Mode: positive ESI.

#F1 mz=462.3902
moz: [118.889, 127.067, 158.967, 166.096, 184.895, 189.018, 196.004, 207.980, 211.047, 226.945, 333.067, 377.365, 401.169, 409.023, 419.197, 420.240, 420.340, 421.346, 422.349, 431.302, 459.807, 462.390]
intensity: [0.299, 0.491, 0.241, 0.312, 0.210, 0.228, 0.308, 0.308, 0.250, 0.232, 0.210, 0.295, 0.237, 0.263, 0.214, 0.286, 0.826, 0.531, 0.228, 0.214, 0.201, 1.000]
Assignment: Composition C27H53NNaO3+; not identified further. Another ion of the same compound would help confirm this. Much of the strong signal is not assigned to this ion. Elutes at 10.5 min.

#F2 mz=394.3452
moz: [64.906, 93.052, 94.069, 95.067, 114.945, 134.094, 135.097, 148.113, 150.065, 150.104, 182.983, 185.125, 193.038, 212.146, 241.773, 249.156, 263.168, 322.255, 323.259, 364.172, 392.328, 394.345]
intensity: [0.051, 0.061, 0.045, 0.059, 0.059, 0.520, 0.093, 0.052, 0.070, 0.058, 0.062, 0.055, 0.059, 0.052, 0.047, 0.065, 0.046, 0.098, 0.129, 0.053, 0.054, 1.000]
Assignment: Composition C28H44N+; not identified further. A better scan would help confirm this. Elutes at 10.6 min.

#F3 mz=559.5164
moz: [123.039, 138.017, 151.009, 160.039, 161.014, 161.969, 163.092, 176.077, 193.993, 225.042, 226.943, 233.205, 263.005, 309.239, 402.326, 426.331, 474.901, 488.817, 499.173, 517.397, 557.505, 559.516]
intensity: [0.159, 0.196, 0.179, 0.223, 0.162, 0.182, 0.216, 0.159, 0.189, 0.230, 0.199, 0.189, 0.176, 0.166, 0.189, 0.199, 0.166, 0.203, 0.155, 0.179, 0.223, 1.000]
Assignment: Best ion formula, uncertain: C34H68N2NaO2+. Another ion of the same compound would help confirm this. Much of the strong signal is not assigned to this ion. Elutes at 10.7 min.

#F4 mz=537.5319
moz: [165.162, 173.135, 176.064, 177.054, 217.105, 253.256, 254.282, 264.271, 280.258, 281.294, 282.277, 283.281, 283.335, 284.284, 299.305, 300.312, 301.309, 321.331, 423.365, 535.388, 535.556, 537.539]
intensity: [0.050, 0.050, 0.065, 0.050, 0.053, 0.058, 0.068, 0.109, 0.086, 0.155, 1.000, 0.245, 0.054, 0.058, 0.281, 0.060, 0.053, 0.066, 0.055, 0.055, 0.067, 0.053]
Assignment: Best ion formula, uncertain: C34H69N2O2+. A better scan would help confirm this. Elutes at 10.8 min.
Peaks: 537.539: C34H69N2O2+ precursor; 299.305: C18H39N2O+; 283.335: C20H43+; 282.277: C18H36NO+; 281.294: C18H37N2+; 254.282: C17H36N+
Structure candidates for C34H68N2O2 [M+H]+, most likely first: 16% N-[2-(hexadecanoylamino)ethyl]hexadecanamide, CCCCCCCCCCCCCCCC(=O)NCCNC(=O)CCCCCCCCCCCCCCC; 3% 2-hexyl-N-[2-(2-hexyldecanoylamino)ethyl]decanamide, CCCCCCCCC(CCCCCC)C(=O)NCCNC(=O)C(CCCCCC)CCCCCCCC; 81% something else

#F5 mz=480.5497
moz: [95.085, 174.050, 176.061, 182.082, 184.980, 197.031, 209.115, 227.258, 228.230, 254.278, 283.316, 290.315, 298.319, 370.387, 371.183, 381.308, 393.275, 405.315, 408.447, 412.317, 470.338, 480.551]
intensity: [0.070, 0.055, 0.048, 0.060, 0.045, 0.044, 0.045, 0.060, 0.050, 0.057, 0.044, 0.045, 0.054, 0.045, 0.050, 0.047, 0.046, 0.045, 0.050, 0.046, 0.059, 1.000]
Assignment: Best ion formula, uncertain: C33H70N+. Elutes at 10.8 min.

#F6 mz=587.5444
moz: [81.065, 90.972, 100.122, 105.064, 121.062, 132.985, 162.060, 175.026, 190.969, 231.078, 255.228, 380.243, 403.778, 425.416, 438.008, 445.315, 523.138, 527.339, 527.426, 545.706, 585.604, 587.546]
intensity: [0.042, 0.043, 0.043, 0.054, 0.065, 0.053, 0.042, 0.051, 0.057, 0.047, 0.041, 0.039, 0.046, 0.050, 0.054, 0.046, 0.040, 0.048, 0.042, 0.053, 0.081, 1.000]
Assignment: Best ion formula, uncertain: C36H72N2NaO2+. Another ion of the same compound would help confirm this. Elutes at 10.9 min.

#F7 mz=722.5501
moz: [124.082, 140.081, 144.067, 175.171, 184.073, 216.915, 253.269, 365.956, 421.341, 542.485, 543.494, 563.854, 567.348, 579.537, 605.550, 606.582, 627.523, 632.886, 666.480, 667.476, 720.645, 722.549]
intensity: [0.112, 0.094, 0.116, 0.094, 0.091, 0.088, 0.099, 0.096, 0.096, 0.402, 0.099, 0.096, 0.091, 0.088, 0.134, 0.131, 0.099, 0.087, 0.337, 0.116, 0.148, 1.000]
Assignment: Best ion formula, uncertain: C40H77NNaO8+. Another ion of the same compound would help confirm this. Elutes at 11.0 min.

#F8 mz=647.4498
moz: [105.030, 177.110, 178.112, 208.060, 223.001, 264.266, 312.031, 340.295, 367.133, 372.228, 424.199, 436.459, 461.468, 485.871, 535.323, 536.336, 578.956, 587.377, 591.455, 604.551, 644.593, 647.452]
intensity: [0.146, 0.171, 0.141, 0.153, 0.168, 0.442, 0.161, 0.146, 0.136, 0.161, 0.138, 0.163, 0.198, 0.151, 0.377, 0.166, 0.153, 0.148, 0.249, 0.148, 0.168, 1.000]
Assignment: Best ion formula, uncertain: C36H64NaO8+. Another ion of the same compound would help confirm this. Elutes at 11.2 min.

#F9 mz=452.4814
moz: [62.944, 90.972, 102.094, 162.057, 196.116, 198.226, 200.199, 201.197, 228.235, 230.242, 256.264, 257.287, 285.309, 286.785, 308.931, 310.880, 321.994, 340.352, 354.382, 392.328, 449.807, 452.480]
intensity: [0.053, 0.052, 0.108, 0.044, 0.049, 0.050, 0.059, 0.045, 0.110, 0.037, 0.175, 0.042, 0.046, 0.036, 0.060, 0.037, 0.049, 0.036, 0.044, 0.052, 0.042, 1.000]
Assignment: Best ion formula, uncertain: C30H62NO+. Elutes at 11.2 min.

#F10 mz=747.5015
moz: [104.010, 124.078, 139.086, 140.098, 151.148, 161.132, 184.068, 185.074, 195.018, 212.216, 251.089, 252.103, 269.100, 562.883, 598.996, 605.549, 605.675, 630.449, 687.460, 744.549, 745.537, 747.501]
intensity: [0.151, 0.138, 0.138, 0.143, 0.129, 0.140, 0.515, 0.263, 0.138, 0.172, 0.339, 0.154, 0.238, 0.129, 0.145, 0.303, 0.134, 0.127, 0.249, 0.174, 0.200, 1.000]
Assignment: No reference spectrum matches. Formula: undetermined. By mass alone: 161.132 C12H17+, 151.148 C11H19+. Elutes at 11.3 min.

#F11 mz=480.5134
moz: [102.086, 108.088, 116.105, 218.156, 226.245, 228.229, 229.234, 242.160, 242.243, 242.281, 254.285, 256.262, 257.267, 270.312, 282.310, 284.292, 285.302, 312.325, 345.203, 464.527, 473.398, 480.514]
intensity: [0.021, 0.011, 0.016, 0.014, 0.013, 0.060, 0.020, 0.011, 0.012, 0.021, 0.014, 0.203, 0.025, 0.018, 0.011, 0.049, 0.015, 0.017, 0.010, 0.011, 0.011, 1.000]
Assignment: Likely formula C32H65NO ([M+H]+, ion C32H66NO+). Elutes at 11.3 min.
Peaks: 480.514: C32H66NO+ precursor; 312.325: C20H42NO+; 284.292: C18H38NO+; 270.312: C18H40N+; 256.262: C16H34NO+; 254.285: C17H36N+; 242.281: C16H36N+
Structure candidates for C32H65NO [M+H]+, most likely first: 30% N-hexadecylhexadecanamide, CCCCCCCCCCCCCCCCNC(=O)CCCCCCCCCCCCCCC; 19% N-octadecyltetradecanamide, CCCCCCCCCCCCCCCCCCNC(=O)CCCCCCCCCCCCC; 10% N-tetradecyloctadecanamide, CCCCCCCCCCCCCCCCCC(=O)NCCCCCCCCCCCCCC; 41% something else

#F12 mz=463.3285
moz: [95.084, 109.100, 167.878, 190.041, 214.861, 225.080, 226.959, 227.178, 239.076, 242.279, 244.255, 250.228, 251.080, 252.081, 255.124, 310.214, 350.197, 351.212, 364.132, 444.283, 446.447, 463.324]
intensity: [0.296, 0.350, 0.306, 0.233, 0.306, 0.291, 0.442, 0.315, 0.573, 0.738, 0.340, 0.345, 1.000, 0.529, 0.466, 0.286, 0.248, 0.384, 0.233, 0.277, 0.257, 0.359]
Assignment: Best ion formula, uncertain: C30H43N2O2+. A better scan would help confirm this. Elutes at 11.4 min.

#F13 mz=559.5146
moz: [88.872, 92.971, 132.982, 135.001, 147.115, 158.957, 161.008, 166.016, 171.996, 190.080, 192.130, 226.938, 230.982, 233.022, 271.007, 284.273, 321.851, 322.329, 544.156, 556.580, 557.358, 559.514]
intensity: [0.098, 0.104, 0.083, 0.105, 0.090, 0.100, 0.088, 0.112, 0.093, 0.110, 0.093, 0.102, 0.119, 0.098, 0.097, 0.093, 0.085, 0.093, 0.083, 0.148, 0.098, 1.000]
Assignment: Best ion formula, uncertain: C34H68N2NaO2+. Another ion of the same compound would help confirm this. Elutes at 11.4 min.

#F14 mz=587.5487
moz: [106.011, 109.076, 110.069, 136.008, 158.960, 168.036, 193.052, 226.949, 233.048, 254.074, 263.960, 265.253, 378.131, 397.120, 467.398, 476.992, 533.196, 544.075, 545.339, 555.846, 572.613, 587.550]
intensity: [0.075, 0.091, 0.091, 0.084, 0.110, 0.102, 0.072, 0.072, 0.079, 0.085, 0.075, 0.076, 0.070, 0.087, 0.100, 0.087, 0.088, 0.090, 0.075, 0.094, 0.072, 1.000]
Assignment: Composition C36H72N2NaO2+; not identified further. Another ion of the same compound would help confirm this. Elutes at 11.5 min.

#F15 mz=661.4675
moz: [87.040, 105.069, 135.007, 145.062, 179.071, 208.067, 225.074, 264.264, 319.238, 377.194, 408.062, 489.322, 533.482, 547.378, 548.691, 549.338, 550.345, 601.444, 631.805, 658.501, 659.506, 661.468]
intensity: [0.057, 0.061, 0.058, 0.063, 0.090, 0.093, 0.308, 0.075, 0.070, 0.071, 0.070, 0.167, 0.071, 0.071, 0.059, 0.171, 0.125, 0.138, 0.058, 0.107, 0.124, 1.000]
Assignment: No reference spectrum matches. Formula: undetermined. Mass differences fit C2H4O2 to 601.444. By mass alone: 105.069 C8H9+. Elutes at 11.5 min.

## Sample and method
Study organism: Homo sapiens
Mass spectrometer: maXis
Preparation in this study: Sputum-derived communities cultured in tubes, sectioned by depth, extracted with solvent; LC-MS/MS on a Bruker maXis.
Sample metadata: treatment: untreated; material: sputum culture section
Title: 3D WinCF Tubes
